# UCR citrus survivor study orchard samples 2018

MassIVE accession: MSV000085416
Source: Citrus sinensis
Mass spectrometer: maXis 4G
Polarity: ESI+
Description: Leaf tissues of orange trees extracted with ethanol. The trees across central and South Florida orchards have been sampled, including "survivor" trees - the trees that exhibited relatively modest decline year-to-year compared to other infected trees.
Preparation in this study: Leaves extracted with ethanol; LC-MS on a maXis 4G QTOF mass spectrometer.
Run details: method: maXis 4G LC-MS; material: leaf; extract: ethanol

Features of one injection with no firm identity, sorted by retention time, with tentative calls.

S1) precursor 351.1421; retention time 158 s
119.0520|0.03
121.1012|0.03
127.0007|0.38 <C3H4NaO4+>
128.0084|0.03
133.1056|0.05
141.9354|0.02
142.9850|0.03
151.0782|0.02
153.0626|0.02
156.1087|0.02
158.0511|0.02
159.0697|0.02
162.0927|0.08
170.0965|0.02
173.0812|0.02
204.1005|0.02
205.8270|0.02
208.0614|0.02
225.0719|0.02
229.0909|0.03
230.1196|0.02
240.1386|0.02
247.1316|0.96 <C13H20NaO3+>
248.1366|0.20
258.1502|0.03
261.0619|0.04
265.1388|0.14
268.1329|0.05
270.1476|0.02
273.0862|0.03
278.1179|0.02
286.1489|0.03
290.1416|0.03
334.1382|0.02
349.1418|0.17
351.1429|1.00 <C16H24NaO7+ (precursor)>
Call: Tentative composition C16H24NaO7+. A better scan would help confirm this. Estimated probability 0.82.

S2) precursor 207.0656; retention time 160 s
91.0538|0.10 <C7H7+>
92.0577|0.02
119.0496|0.29 <C8H7O+ (loss of C3H4O3)>
120.0531|0.03
132.0196|0.05
135.0436|0.02
145.0305|0.04
147.0446|0.36 <C9H7O2+ (loss of C2H4O2)>
148.0480|0.07
149.0222|0.03
157.0401|0.04
163.0378|0.02
164.0452|0.03
175.0395|0.87 <C10H7O3+ (loss of CH4O)>
176.0434|0.06
179.0725|0.04
207.0656|1.00 <C11H11O4+ (precursor)>
Call: Composition C11H11O4+; not identified further. A better scan would help confirm this. Estimated probability 0.98.

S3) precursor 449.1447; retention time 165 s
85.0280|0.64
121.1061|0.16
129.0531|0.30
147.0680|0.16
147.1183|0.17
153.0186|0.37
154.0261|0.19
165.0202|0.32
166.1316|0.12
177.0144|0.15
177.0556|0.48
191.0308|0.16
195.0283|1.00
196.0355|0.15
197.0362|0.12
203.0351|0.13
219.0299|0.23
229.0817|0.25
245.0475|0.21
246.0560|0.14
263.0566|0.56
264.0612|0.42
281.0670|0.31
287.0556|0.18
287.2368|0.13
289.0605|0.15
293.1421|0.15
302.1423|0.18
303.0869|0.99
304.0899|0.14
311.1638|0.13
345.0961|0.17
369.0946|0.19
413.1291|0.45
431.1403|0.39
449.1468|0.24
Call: C22H25O10+; most likely C22H24O10 as [M+H]+. No structure assigned.

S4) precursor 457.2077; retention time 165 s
85.0278|0.09 <C4H5O2+>
93.0702|0.07 <C7H9+>
95.0869|0.07
97.0279|0.06 <C5H5O2+>
97.0640|0.08 <C6H9O+>
109.0297|0.08
119.0850|0.08 <C9H11+>
121.1018|0.05 <C9H13+>
127.0391|0.16 <C6H7O3+>
131.0851|0.18 <C10H11+>
133.1020|0.53 <C10H13+>
134.1073|0.05
135.0788|0.05
135.1153|0.06
145.0491|0.19 <C6H9O4+>
145.1026|0.07
146.1062|0.04
147.1184|0.06
149.0946|0.07
163.1474|0.07 <C12H19+>
173.1336|0.95 <C13H17+>
174.1381|0.12
175.1489|0.31 <C13H19+>
189.1296|0.06
191.1441|1.00 <C13H19O+>
192.1009|0.12
192.1473|0.15
209.1545|0.20 <C13H21O2+>
211.1698|0.04 <C13H23O2+>
229.0861|0.34 <C14H13O3+>
230.0892|0.07
231.0506|0.08 <C9H11O7+>
265.1197|0.17
278.1382|0.08
289.1212|0.05
455.1841|0.05
Call: Tentative composition C22H33O10+. Estimated probability 0.81.

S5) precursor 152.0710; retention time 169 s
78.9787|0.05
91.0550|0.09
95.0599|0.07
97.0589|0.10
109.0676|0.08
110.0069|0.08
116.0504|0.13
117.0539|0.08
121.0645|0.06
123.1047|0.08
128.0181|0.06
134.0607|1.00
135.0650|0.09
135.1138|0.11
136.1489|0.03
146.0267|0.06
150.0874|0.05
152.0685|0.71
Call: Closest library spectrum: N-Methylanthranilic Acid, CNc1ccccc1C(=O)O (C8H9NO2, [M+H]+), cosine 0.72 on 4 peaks; too weak to name it. Candidate ion formulas, none certain: C8H10NO2+ 0.63. The first would be C8H9NO2 as [M+H]+. Under C8H10NO2+: fragments: 134.0607 C8H8NO+, 116.0504 C8H6N+, 91.0550 C7H7+. Neutral losses: H2O to 134.0607, 2 H2O to 116.0504.

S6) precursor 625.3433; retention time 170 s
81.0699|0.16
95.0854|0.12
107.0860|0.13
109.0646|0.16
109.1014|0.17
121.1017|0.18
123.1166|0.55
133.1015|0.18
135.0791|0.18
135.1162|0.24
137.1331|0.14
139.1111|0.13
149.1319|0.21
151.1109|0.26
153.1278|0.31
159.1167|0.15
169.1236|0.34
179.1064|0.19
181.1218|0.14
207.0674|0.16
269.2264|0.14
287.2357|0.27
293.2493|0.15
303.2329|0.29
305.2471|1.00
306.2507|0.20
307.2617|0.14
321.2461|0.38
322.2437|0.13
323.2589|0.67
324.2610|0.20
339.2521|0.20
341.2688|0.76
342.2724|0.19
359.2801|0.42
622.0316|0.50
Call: Low-mass fragments fit 159.1167 C12H15+, 153.1278 C10H17O+, 137.1331 C10H17+, 133.1015 C10H13+, 123.1166 C9H15+, 121.1017 C9H13+, 109.1014 C8H13+, 109.0646 C7H9O+, 107.0860 C8H11+, 95.0854 C7H11+, 81.0699 C6H9+.

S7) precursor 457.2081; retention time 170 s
85.0287|0.15 <C4H5O2+>
105.0674|0.09
107.0855|0.05 <C8H11+>
119.0855|0.26 <C9H11+>
127.0404|0.19
131.0852|0.15 <C10H11+>
133.1007|1.00 <C10H13+>
145.0498|0.10 <C6H9O4+>
145.1020|0.05 <C11H13+>
149.0970|0.07 <C10H13O+>
151.1097|0.07
164.1091|0.07
173.1331|0.71 <C13H17+>
174.0997|0.08
174.1355|0.11
175.1488|0.68 <C13H19+>
176.1507|0.05
179.0444|0.05
183.0810|0.07 <C13H11O+>
189.1277|0.19 <C13H17O+>
191.1426|0.73 <C13H19O+>
192.1034|0.26
192.1475|0.05
193.1589|0.25 <C13H21O+>
207.0669|0.09
209.1551|0.18
211.1699|0.13 <C13H23O2+>
213.0768|0.11 <C10H13O5+>
229.0886|0.18
230.0887|0.05
265.1207|0.40
311.1447|0.05
333.1407|0.05
338.1599|0.05
438.2019|0.05
457.2134|0.19
Call: Tentative composition C22H33O10+. Estimated probability 0.81.

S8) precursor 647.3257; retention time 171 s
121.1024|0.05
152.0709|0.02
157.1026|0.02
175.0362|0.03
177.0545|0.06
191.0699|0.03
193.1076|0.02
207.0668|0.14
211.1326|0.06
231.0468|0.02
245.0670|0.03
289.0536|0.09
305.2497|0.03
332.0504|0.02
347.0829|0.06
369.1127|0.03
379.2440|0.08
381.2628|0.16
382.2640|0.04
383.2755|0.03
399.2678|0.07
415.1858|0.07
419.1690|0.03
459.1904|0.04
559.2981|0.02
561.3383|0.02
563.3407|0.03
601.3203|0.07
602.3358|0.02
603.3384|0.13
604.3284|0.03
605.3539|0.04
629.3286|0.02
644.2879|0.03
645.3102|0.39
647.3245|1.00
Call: Neutral losses: CH2O2 to 601.3203. Low-mass fragments fit 152.0709 C8H10NO2+.

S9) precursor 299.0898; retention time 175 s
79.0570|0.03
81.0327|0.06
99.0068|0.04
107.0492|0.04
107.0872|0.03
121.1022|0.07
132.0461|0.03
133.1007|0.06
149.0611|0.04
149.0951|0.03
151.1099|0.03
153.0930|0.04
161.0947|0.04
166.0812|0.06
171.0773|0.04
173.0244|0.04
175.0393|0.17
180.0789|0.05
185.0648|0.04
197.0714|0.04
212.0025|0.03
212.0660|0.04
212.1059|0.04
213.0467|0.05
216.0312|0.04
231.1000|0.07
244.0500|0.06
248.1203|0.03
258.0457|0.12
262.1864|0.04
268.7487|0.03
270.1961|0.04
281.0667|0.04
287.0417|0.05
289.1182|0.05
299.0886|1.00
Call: Tentative composition C15H16NaO5+. A better scan would help confirm this.

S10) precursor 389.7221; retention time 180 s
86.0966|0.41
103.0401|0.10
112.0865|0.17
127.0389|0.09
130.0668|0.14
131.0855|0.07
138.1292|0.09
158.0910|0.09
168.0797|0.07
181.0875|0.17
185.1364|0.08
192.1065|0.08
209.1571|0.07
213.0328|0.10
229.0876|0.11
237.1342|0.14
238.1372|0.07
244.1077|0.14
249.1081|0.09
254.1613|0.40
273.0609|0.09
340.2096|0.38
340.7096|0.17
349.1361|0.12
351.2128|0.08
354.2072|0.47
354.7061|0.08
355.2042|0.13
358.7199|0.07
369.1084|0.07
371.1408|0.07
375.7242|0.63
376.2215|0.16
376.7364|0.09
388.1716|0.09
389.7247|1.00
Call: Low-mass fragments fit 131.0855 C10H11+, 127.0389 C6H7O3+, 86.0966 C5H12N+. Possible markers: 86.0966 (leucine or isoleucine immonium).

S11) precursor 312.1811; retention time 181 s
81.0700|0.05 <C6H9+>
87.0450|0.01 <C4H7O2+>
95.0841|0.02
109.0280|0.01
109.0993|0.01
110.0238|0.01 <C5H4NO2+>
114.0514|0.01
121.1009|0.02 <C9H13+>
128.0356|0.01
130.0429|0.01
137.1333|0.20 <C10H17+>
138.1358|0.03
140.0351|0.03 <C6H6NO3+>
145.0509|0.01
147.0854|0.01
149.1018|0.01
150.0991|0.01
156.0329|0.01
158.0456|0.03 <C6H8NO4+>
164.1449|0.01
176.0555|0.05 <C6H10NO5+>
188.0529|0.01
193.0831|0.01
224.1663|0.01
229.0871|0.01
238.1461|0.01
250.1794|0.02 <C15H24NO2+ (loss of CH2O3)>
252.1605|0.01 <C14H22NO3+ (loss of C2H4O2)>
257.0818|0.01
266.1698|0.01
284.1844|0.03
293.1383|0.01
293.2109|0.01
294.1695|0.01 <C16H24NO4+ (loss of H2O)>
303.1508|0.01
312.1812|1.00 <C16H26NO5+ (precursor)>
Call: C16H26NO5+; most likely C16H25NO5 as [M+H]+. No structure assigned. Estimated probability 0.72.

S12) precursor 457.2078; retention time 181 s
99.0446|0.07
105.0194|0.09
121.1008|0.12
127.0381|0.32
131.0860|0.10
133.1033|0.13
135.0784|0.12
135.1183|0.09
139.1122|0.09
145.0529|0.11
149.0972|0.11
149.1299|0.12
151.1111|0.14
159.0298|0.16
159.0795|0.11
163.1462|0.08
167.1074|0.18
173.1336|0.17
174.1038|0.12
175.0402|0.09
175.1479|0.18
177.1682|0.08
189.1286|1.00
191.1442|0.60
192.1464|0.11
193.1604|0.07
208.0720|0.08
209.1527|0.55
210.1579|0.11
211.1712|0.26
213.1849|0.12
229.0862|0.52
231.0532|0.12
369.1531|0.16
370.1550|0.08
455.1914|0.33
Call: Composition C22H33O10+; not identified further. A better scan would help confirm this.

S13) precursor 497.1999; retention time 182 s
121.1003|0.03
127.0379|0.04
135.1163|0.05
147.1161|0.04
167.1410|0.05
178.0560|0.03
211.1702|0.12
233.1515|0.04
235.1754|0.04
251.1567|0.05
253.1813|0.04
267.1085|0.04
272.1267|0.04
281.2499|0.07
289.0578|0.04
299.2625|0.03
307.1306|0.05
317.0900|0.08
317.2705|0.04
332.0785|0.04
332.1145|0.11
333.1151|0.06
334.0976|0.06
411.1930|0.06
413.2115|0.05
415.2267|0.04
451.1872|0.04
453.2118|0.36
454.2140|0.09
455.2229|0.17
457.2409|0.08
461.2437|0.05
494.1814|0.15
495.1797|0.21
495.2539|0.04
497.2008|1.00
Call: Tentative composition C22H34NaO11+.

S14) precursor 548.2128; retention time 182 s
105.0333|0.34 <C7H5O+>
177.0565|0.03
207.0664|0.03
224.1078|1.00 <C15H14NO+>
225.1099|0.17
242.1183|0.38 <C15H16NO2+>
243.1229|0.06
251.1251|0.03
265.1823|0.02
367.2721|0.03
545.1256|0.03
545.3325|0.10
546.3321|0.04
548.2126|0.03 <C27H34NO11+ (precursor)>
Call: C27H34NO11+; most likely C27H33NO11 as [M+H]+. No structure assigned. This ion alone may not settle the call. Estimated probability 0.81.

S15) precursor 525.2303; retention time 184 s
81.0705|0.07 <C6H9+>
95.0856|0.04 <C7H11+>
109.0997|0.04
111.0820|0.05
119.0475|0.04 <C6H8NaO+>
121.1021|0.04 <C9H13+>
123.1169|0.05 <C9H15+>
127.0394|0.06 <C6H7O3+>
131.0868|0.04
135.1181|0.05
147.0416|0.12 <C7H8NaO2+>
149.1344|0.11
153.1277|0.05 <C10H17O+>
161.0965|0.04 <C11H13O+>
161.1329|0.04 <C12H17+>
165.0914|0.04 <C10H13O2+>
167.1419|0.04
175.0393|0.27 <C10H7O3+>
177.0543|0.06 <C10H9O3+>
207.0649|0.74 <C11H11O4+>
208.0660|0.09
229.1560|0.05 <C14H22NaO+>
257.1963|0.04
289.0527|0.15 <C9H14NaO9+>
291.2687|0.07 <C20H35O+>
309.2824|0.09
325.2772|0.05
360.1118|0.08
369.1186|0.07 <C17H21O9+>
439.2320|0.07
481.2397|0.14 <C23H38NaO9+ (loss of CO2)>
482.2445|0.06
507.2227|0.04
522.1707|0.06
523.2159|0.13
525.2308|1.00 <C24H38NaO11+ (precursor)>
Call: C24H38NaO11+; most likely C24H38O11 as [M+Na]+. No structure assigned. Estimated probability 0.77.
